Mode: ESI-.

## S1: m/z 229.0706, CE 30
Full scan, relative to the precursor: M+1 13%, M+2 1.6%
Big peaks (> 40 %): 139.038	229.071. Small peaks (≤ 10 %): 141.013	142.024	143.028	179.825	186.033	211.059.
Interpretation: Tentative formulas, best first: C10H13O6- (score 0.87, explains 56%); C11H9N4O2- (score 0.10, explains 50%). The first would be C10H14O6 as [M-H]-. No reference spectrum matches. It comes off at 6.2 min.

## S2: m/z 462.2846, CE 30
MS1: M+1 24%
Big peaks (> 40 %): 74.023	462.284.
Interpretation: Best ion formula, uncertain: C26H40NO6-. It comes off at 6.4 min.
Peaks:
  462.284: precursor
  74.023: C2H4NO2-
Candidates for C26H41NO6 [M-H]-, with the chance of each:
  7-oxo-glycodeoxycholate, CC(CCC(=O)NCC(=O)O)C1CCC2C3C(=O)CC4CC(O)CCC4(C)C3CC(O)C12C, p=22%
  not listed, p=78%

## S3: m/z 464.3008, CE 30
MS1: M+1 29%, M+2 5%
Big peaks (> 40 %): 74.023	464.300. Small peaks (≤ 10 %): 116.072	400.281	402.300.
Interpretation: Likely glycocholic acid, CC(CCC(=O)NCC(=O)O)C1CCC2C3C(O)CC4CC(O)CCC4(C)C3CC(O)C12C or a close isomer (C26H43NO6, [M-H]-). Likely class: Steroids and steroid derivatives. It comes off at 6.3 min.
Peaks:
  464.300: precursor
  402.300: C25H40NO3- (loss of CH2O3)
  74.023: C2H4NO2-
Candidates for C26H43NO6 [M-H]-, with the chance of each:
  glycohyocholic acid, CC(CCC(=O)NCC(=O)O)C1CCC2C3C(O)C(O)C4CC(O)CCC4(C)C3CCC12C, p=16%
  glycocholic acid, CC(CCC(=O)NCC(=O)O)C1CCC2C3C(O)CC4CC(O)CCC4(C)C3CC(O)C12C, p=15%
  CC(CCC(=O)NCC(=O)O)C1CCC2C3(O)CCC4CC(O)CCC4(C)C3CC(O)C12C, p=3%
  not listed, p=66%

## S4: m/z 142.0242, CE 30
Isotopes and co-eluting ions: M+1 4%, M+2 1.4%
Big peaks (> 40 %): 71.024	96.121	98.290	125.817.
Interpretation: Best ion formula, uncertain: C4H4N3O3-. A better scan would help confirm this. Much of the strong signal is not assigned to this ion. It comes off at 6.2 min.

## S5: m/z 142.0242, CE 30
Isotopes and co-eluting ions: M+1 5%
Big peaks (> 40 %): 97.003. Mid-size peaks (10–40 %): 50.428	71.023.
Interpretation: Best ion formula, uncertain: C4H4N3O3-. A better scan would help confirm this. It comes off at 6.0 min.
Peaks:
  97.003: C3HN2O2- (loss of CH3NO)
  71.023: C2H3N2O- (loss of C2HNO2)

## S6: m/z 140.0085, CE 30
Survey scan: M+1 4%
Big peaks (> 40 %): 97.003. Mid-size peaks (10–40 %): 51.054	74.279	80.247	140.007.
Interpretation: Ion C4H2N3O3-, likely [M-H]- of C4H3N3O3; structure open. A better scan would help confirm this. It comes off at 6.1 min.
Peaks:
  140.007: precursor
  97.003: C3HN2O2- (loss of HNCO)

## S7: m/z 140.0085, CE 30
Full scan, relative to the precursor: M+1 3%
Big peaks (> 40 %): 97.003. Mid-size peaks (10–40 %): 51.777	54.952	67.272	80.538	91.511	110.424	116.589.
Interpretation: Best ion formula, uncertain: C4H2N3O3-. A better scan would help confirm this. Much of the strong signal is not assigned to this ion. It comes off at 6.1 min.

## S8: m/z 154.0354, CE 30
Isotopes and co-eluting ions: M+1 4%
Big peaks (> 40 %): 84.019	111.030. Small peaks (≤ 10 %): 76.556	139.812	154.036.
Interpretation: Ion C4H4N5O2-, likely [M-H]- of C4H5N5O2; structure open. A better scan would help confirm this. It comes off at 6.2 min.

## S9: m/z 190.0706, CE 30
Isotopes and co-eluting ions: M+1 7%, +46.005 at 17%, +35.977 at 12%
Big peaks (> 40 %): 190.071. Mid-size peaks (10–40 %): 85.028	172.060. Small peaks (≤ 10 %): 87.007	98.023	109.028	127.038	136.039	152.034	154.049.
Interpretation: Ion C7H12NO5-, likely [M-H]- of C7H13NO5; structure open. It comes off at 6.1 min.
Peaks:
  190.071: precursor
  172.060: C7H10NO4- (loss of H2O)
  154.049: C7H8NO3- (loss of 2 H2O)
  136.039: C7H6NO2- (loss of 3 H2O)
  127.038: C6H7O3- (loss of CH5NO2)
  109.028: C6H5O2- (loss of CH7NO3)
  98.023: C4H4NO2- (loss of C3H8O3)
  87.007: C3H3O3-
  85.028: C4H5O2-

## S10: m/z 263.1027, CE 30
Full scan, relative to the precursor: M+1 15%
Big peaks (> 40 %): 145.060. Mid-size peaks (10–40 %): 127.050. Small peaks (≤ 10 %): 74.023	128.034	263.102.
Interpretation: Likely Phenylacetylglutamine, NC(=O)CCC(NC(=O)Cc1ccccc1)C(=O)O (C13H16N2O4, [M-H]-). It comes off at 6.0 min.
Peaks:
  263.102: precursor
  145.060: C5H9N2O3-
  127.050: C5H7N2O2-
Candidates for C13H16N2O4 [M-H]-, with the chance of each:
  Phenylacetylglutamine, NC(=O)CCC(NC(=O)Cc1ccccc1)C(=O)O, p=82%
  not listed, p=18%

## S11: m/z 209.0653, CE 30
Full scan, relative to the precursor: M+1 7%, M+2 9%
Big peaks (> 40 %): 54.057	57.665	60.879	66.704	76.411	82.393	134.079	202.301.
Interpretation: Composition C7H13O7-; not identified further. A better scan would help confirm this. Much of the strong signal is not assigned to this ion. It comes off at 6.0 min.

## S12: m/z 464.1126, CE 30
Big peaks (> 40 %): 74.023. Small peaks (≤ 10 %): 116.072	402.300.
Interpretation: By mass alone: 74.023 C2H4NO2-. Often a marker: 74.023 (glycinate); isomers are possible. Tentative formulas, best first: C28H18NO6- (score 0.14, explains 67%). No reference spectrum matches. It comes off at 6.2 min.

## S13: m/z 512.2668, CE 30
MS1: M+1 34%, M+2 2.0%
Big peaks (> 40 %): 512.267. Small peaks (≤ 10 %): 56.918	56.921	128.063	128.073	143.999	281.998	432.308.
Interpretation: Best ion formula, uncertain: C26H42NO7S-. A better scan would help confirm this. It comes off at 6.0 min.

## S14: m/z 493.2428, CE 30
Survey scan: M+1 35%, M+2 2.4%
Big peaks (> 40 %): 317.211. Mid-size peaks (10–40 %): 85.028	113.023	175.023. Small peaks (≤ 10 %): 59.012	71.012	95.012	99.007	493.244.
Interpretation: Ion C26H37O9-, likely [M-H]- of C26H38O9; structure open. It comes off at 6.2 min.
Peaks:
  493.244: precursor
  317.211: C20H29O3-
  175.023: C6H7O6-
  113.023: C5H5O3-
  99.007: C4H3O3-
  95.012: C5H3O2-
  85.028: C4H5O2-
  71.012: C3H3O2-
  59.012: C2H3O2-

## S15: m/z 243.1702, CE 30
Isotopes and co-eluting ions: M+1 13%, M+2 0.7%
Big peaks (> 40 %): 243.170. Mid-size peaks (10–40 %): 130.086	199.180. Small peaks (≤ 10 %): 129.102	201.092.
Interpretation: Ion C12H23N2O3-, likely [M-H]- of C12H24N2O3; structure open. It comes off at 6.2 min.
Peaks:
  243.170: precursor
  199.180: C11H23N2O- (loss of CO2)
  130.086: C6H12NO2-
  129.102: C6H13N2O-
Candidates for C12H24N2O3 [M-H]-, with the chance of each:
  Leucylleucine, CC(C)CC(N)C(=O)NC(CC(C)C)C(=O)O, p=30%
  H-Leu-Ile-OH, CCC(C)C(NC(=O)C(N)CC(C)C)C(=O)O, p=13%
  H-Ile-Leu-OH, CCC(C)C(N)C(=O)NC(CC(C)C)C(=O)O, p=5%
  Isoleucylisoleucine, CCC(C)C(N)C(=O)NC(C(=O)O)C(C)CC, p=4%
  not listed, p=48%

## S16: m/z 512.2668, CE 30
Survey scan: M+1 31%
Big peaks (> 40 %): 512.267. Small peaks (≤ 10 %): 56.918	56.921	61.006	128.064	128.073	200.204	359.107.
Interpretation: Best ion formula, uncertain: C26H42NO7S-. A better scan would help confirm this. It comes off at 6.3 min.

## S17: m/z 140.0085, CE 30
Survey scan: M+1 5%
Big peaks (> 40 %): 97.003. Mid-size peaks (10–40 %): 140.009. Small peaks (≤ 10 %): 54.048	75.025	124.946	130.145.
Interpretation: Ion C4H2N3O3-, likely [M-H]- of C4H3N3O3; structure open. A better scan would help confirm this. It comes off at 6.0 min.
Peaks:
  140.009: precursor
  97.003: C3HN2O2- (loss of HNCO)

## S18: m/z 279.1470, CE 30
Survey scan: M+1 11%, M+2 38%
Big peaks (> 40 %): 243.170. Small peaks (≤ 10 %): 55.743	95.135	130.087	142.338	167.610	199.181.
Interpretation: [M+Cl]- of C12H24N2O3; a weak lead is Leucylleucine, CC(C)CC(N)C(=O)NC(CC(C)C)C(=O)O or something close to it. Likely class: Carboxylic acids and derivatives. It comes off at 6.2 min.
Peaks:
  243.170: C12H23N2O3- (loss of HCl)
  130.087: C6H12NO2-
Candidates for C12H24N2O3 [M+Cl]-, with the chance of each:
  Leucylleucine, CC(C)CC(N)C(=O)NC(CC(C)C)C(=O)O, p=56%
  H-Ile-Leu-OH, CCC(C)C(N)C(=O)NC(CC(C)C)C(=O)O, p=9%
  Isoleucylisoleucine, CCC(C)C(N)C(=O)NC(C(=O)O)C(C)CC, p=8%
  H-Leu-Ile-OH, CCC(C)C(NC(=O)C(N)CC(C)C)C(=O)O, p=4%
  not listed, p=23%

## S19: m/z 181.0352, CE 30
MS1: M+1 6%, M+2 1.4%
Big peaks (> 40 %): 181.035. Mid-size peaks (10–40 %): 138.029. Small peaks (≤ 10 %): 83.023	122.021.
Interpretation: [M-H]- of C6H6N4O3; best candidate, uncertain: 1-methyluric acid, Cn1c(=O)[nH]c2[nH]c(=O)[nH]c2c1=O. Likely class: Imidazopyrimidines. It comes off at 6.1 min.
Peaks:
  181.035: precursor
  138.029: C5H4N3O2- (loss of HNCO)
  83.023: C3H3N2O- (loss of C3H2N2O2)
Candidates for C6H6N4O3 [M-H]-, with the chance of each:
  1-methyluric acid, Cn1c(=O)[nH]c2[nH]c(=O)[nH]c2c1=O, p=59%
  9-Methyluric acid, Cn1c(=O)[nH]c2c(=O)[nH]c(=O)[nH]c21, p=3%
  not listed, p=38%

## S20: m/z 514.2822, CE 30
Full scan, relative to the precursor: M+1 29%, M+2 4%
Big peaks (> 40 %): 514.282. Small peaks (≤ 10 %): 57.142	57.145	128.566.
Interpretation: Best ion formula, uncertain: C26H44NO7S-. A better scan would help confirm this. It comes off at 6.3 min.

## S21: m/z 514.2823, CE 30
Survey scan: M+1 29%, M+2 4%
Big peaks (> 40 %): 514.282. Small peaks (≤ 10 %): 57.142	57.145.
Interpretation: Best ion formula, uncertain: C26H44NO7S-. A better scan would help confirm this. It comes off at 6.4 min.

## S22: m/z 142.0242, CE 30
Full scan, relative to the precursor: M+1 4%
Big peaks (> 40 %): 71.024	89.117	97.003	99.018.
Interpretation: Best ion formula, uncertain: C4H4N3O3-. A better scan would help confirm this. It comes off at 6.1 min.
Peaks:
  99.018: C3H3N2O2- (loss of HNCO)
  97.003: C3HN2O2- (loss of CH3NO)
  71.024: C2H3N2O- (loss of C2HNO2)

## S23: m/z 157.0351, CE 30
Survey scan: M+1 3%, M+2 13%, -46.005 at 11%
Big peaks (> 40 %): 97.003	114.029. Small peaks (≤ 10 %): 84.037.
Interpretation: Best ion formula, uncertain: C4H5N4O3-. It comes off at 6.3 min.
Peaks:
  114.029: C3H4N3O2- (loss of HNCO)
  97.003: C3HN2O2- (loss of CH4N2O)

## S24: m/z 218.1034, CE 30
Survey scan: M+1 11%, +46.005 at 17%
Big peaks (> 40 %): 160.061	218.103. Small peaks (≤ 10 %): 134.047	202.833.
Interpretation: Best ion formula, uncertain: C10H12N5O-. It comes off at 6.1 min.
Peaks:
  218.103: precursor
  160.061: C7H6N5- (loss of C3H6O)
  134.047: C5H4N5- (loss of C5H8O)
Candidates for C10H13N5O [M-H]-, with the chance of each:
  Zeatin, CC(=CCNc1nc[nH]c2ncnc1-2)CO, p=11%
  not listed, p=89%

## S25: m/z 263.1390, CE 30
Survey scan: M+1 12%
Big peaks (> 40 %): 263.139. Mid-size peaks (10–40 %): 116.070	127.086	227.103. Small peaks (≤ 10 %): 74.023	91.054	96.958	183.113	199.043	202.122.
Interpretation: Likely Phenylalanylvaline, CC(C)C(NC(=O)C(N)Cc1ccccc1)C(=O)O or a close isomer (C14H20N2O3, [M-H]-). It comes off at 6.2 min.
Peaks:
  263.139: precursor
  202.122: C13H16NO- (loss of CH3NO2)
  183.113: C9H15N2O2- (loss of C5H4O)
  127.086: C6H11N2O-
  116.070: C5H10NO2-
  91.054: C7H7-
  74.023: C2H4NO2-
Candidates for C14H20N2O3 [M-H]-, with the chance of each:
  Phenylalanylvaline, CC(C)C(NC(=O)C(N)Cc1ccccc1)C(=O)O, p=84%
  not listed, p=16%

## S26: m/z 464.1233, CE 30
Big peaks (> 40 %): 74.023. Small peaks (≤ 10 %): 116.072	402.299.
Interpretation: By mass alone: 74.023 C2H4NO2-. Often a marker: 74.023 (glycinate); isomers are possible. Tentative formulas, best first: C27H18N3O5- (score 0.08, explains 70%). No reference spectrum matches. The spectrum may be mixed. It comes off at 6.3 min.

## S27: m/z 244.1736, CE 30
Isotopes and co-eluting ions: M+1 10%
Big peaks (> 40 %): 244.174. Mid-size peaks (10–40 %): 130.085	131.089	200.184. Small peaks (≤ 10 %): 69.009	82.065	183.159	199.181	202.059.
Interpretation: Composition C12H23N2O3-; not identified further. The selected precursor is its M+1 isotope peak. It comes off at 6.2 min.

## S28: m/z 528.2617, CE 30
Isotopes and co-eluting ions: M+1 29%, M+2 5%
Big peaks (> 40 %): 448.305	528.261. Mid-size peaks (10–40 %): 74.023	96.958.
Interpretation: [M-H]- of C26H43NO8S; a weak lead is CC(CCC(=O)NCC(=O)O)C1CCC2C3C(O)CC4CC(OS(=O)(=O)O)CCC4(C)C3CCC12C or something close to it. Likely class: Steroids and steroid derivatives. It comes off at 6.3 min.
Peaks:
  528.261: precursor
  448.305: C26H42NO5- (loss of SO3)
  96.958: HO4S-
  74.023: C2H4NO2-
Candidates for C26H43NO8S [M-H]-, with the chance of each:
  CC(CCC(=O)NCC(=O)O)C1CCC2C3C(O)CC4CC(OS(=O)(=O)O)CCC4(C)C3CCC12C, p=28%
  glycochenodeoxycholic acid 7-sulfate, CC(CCC(=O)NCC(=O)O)C1CCC2C3C(OS(=O)(=O)O)CC4CC(O)CCC4(C)C3CCC12C, p=12%
  glycodeoxycholic acid 3-sulfate, CC(CCC(=O)NCC(=O)O)C1CCC2C3CCC4CC(OS(=O)(=O)O)CCC4(C)C3CC(O)C12C, p=5%
  not listed, p=55%

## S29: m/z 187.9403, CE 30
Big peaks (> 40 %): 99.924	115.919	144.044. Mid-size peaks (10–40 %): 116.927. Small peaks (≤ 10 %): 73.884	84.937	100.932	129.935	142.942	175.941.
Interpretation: Reads as inorganic or metal-containing ion. It comes off at 6.3 min.

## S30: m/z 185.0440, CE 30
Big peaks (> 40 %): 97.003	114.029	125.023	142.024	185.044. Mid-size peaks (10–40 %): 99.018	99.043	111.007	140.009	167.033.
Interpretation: Precursor loses C2H4O2 to 125.023. No confident formula. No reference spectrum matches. The spectrum may be mixed. It comes off at 6.3 min.

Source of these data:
Source: Homo sapiens
Mass spectrometer: Thermo Q Exactive Plus Orbitrap
Preparation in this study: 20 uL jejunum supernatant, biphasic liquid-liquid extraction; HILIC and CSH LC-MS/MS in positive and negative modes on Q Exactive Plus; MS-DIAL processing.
Method: HILIC, negative mode
Time: time point 13
Material: jejunum lumen supernatant
Sample: factor: Time point 13
Study: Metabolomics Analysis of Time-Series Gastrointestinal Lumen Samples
